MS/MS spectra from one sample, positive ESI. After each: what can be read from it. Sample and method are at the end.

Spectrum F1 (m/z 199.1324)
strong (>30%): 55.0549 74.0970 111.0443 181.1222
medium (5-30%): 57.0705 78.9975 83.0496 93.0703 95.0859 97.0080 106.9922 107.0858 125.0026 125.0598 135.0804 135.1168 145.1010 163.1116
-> Likely formula C11H18O3 ([M+H]+, ion C11H19O3+). RT = 11.9 min.
Fragment ions: 55.0549 C4H7+; 57.0705 C4H9+; 83.0496 C5H7O+; 93.0703 C7H9+; 95.0859 C7H11+; 107.0858 C8H11+; 111.0443 C6H7O2+; 125.0598 C7H9O2+; 135.0804 C9H11O+; 135.1168 C10H15+; 145.1010 C11H13+; 163.1116 C11H15O+; 181.1222 C11H17O2+

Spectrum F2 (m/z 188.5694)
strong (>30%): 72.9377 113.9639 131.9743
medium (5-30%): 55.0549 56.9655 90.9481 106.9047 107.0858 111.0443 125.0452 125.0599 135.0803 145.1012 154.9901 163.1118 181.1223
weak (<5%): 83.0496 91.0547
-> No confident match or formula. RT = 11.9 min

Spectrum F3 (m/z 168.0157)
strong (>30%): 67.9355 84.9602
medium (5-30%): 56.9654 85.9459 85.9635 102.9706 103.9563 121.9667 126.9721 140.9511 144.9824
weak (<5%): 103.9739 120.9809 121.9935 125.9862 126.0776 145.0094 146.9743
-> Likely inorganic or metal-containing ion. RT = 11.9 min

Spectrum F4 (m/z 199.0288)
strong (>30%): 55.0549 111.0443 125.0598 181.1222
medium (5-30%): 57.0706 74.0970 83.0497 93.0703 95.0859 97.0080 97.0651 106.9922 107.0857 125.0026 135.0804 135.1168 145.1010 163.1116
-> Low-mass fragments fit 125.0598 C7H9O2+, 111.0443 C6H7O2+, 83.0497 C5H7O+, 57.0706 C4H9+, 55.0549 C4H7+. RT = 11.9 min

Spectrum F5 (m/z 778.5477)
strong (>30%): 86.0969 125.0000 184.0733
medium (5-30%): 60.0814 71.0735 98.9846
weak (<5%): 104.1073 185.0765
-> Low-mass fragments fit 86.0969 C5H12N+, 60.0814 C3H10N+. RT = 11.9 min

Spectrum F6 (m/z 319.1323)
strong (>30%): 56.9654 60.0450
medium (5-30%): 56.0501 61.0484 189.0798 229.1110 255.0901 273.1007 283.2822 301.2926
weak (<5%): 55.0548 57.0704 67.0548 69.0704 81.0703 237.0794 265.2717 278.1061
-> Probably not a sample metabolite as such: calcium adduct ion, CaC15H23N2O3+. A better scan would help confirm this. RT = 11.9 min

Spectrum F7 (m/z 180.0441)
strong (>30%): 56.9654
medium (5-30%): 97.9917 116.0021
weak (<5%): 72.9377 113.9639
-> Probably not a sample metabolite as such: calcium adduct ion, CaC6H10N3O+. RT = 11.9 min

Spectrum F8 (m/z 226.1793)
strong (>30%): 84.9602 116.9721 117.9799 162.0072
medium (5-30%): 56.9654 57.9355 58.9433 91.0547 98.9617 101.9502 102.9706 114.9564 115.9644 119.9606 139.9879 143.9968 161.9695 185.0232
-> Tentative composition C13H24NO2+. This spectrum alone may not be enough to confirm it. Some main peaks are unassigned, so the spectrum may be mixed. RT = 12.0 min

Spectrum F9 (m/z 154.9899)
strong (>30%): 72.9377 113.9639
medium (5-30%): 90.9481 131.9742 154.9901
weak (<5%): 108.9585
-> Likely inorganic or metal-containing ion. RT = 12.0 min

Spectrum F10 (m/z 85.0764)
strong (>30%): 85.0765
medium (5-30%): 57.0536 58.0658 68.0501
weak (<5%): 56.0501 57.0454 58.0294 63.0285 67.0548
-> Likely formula C4H8N2 ([M+H]+, ion C4H9N2+). RT = 12.0 min.
Fragment ions: 56.0501 C3H6N+; 57.0454 C2H5N2+; 58.0658 C3H8N+; 68.0501 C4H6N+; 85.0765 C4H9N2+ precursor

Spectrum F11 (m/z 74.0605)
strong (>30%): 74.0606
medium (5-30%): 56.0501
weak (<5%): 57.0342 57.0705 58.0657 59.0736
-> Tentative composition C3H8NO+. RT = 12.0 min.
Ranked candidates for C3H7NO [M+H]+: 2-aminoprop-2-en-1-ol, C=C(N)CO (0.15); N-Methylacetamide, CNC(C)=O (0.11); Propanamide, CCC(N)=O (0.09); 3-aminoprop-2-en-1-ol, NC=CCO (0.08); Aminoacetone, CC(=O)CN (0.07); other (0.50)
Fragment ions: 56.0501 C3H6N+; 57.0342 C3H5O+; 74.0606 C3H8NO+ precursor

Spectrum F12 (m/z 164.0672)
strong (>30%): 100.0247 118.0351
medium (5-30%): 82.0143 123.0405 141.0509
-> Probably not a sample metabolite as such: magnesium adduct ion, MgC6H10N3O+. RT = 12.0 min

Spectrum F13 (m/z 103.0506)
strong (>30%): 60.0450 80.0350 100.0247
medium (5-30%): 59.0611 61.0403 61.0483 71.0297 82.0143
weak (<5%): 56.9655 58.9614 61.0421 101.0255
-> Losses from the precursor: HNCO to 60.0450, CO2 to 59.0611. Low-mass fragments fit 60.0450 C2H6NO+, 59.0611 C2H7N2+. RT = 12.0 min

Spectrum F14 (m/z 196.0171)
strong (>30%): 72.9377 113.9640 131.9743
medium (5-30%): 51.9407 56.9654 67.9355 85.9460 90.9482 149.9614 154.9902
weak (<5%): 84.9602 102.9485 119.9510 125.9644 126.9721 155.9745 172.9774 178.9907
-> Likely inorganic or metal-containing ion. RT = 12.0 min

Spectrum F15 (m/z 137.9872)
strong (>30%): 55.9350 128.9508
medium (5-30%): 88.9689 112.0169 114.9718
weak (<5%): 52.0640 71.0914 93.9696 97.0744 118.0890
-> Likely inorganic or metal-containing ion. RT = 12.1 min

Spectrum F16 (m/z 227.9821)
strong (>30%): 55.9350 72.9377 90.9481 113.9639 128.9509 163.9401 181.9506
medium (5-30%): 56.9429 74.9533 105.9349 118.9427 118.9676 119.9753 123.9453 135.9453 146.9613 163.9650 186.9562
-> Likely inorganic or metal-containing ion. RT = 12.1 min

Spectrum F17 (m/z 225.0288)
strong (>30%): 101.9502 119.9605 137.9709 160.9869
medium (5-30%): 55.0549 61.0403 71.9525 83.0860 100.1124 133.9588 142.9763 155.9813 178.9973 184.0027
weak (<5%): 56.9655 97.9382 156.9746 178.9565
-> Likely inorganic or metal-containing ion. RT = 12.1 min

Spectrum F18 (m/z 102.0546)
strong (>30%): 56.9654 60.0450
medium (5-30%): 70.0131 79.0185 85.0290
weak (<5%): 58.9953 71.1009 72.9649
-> Likely formula C4H7NO2 ([M+H]+, ion C4H8NO2+). Some main peaks are unassigned, so the spectrum may be mixed. RT = 12.1 min

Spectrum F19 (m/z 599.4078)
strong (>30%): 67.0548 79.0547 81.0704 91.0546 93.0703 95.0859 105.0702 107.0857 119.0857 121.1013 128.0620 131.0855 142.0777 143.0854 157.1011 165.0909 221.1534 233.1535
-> Tentative composition C40H55O4+. RT = 12.2 min.
Fragment ions: 67.0548 C5H7+; 79.0547 C6H7+; 81.0704 C6H9+; 91.0546 C7H7+; 93.0703 C7H9+; 95.0859 C7H11+; 105.0702 C8H9+; 107.0857 C8H11+; 119.0857 C9H11+; 121.1013 C9H13+; 128.0620 C10H8+•; 131.0855 C10H11+; 142.0777 C11H10+•; 143.0854 C11H11+; 157.1011 C12H13+; 165.0909 C10H13O2+; 221.1534 C14H21O2+; 233.1535 C15H21O2+

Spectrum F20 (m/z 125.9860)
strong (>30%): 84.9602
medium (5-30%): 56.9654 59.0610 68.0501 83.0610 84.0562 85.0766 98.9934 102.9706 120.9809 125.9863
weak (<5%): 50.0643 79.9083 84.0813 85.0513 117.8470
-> Unknown. RT = 12.2 min

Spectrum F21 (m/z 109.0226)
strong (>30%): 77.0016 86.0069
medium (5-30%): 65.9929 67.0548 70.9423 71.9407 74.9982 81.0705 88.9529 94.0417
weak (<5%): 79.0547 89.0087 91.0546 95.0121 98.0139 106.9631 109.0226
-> Not annotated. RT = 12.2 min

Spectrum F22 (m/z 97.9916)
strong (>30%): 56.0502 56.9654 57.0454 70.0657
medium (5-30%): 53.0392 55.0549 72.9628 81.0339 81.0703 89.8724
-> No confident match or formula. RT = 12.2 min

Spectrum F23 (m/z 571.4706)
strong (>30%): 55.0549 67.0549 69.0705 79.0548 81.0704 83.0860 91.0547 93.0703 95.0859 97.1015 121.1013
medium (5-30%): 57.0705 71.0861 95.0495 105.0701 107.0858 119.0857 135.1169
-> Tentative composition C37H63O4+. RT = 12.3 min.
Fragment ions: 55.0549 C4H7+; 57.0705 C4H9+; 67.0549 C5H7+; 69.0705 C5H9+; 71.0861 C5H11+; 79.0548 C6H7+; 81.0704 C6H9+; 83.0860 C6H11+; 91.0547 C7H7+; 93.0703 C7H9+; 95.0495 C6H7O+; 95.0859 C7H11+; 97.1015 C7H13+; 105.0701 C8H9+; 107.0858 C8H11+; 119.0857 C9H11+; 121.1013 C9H13+; 135.1169 C10H15+

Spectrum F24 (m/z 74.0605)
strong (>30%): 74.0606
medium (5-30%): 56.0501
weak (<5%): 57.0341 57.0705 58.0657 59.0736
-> Tentative composition C3H8NO+. RT = 12.3 min.
Ranked candidates for C3H7NO [M+H]+: 2-aminoprop-2-en-1-ol, C=C(N)CO (0.15); N-Methylacetamide, CNC(C)=O (0.11); Propanamide, CCC(N)=O (0.09); 3-aminoprop-2-en-1-ol, NC=CCO (0.08); Aminoacetone, CC(=O)CN (0.07); other (0.50)
Fragment ions: 56.0501 C3H6N+; 57.0341 C3H5O+; 74.0606 C3H8NO+ precursor

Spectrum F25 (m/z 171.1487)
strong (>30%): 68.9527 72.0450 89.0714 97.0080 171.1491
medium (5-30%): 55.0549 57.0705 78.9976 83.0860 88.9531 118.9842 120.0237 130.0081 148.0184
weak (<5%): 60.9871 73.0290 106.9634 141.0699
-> [M+H]+ of C9H18N2O; best candidate, uncertain: 3-Cyclohexyl-1,1-dimethylurea, CN(C)C(=O)NC1CCCCC1. RT = 12.3 min.
Ranked candidates for C9H18N2O [M+H]+: 3-Cyclohexyl-1,1-dimethylurea, CN(C)C(=O)NC1CCCCC1 (0.51); other (0.49)
Fragment ions: 55.0549 C4H7+; 57.0705 C4H9+; 72.0450 C3H6NO+; 83.0860 C6H11+; 89.0714 C3H9N2O+; 171.1491 C9H19N2O+ precursor

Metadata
Source: Arabidopsis thaliana
Instrument: Q Exactive
Sample metadata: extract: methanol-water (1:1); setting: far-red enriched light; method: C18 reverse phase, positive ESI, Q Exactive; treatment: wounding; material: leaves; genotype: sulfotransferase 2a mutant; time: 6 h after wounding
Project: Athaliana WT mutant 0-6h positive mode
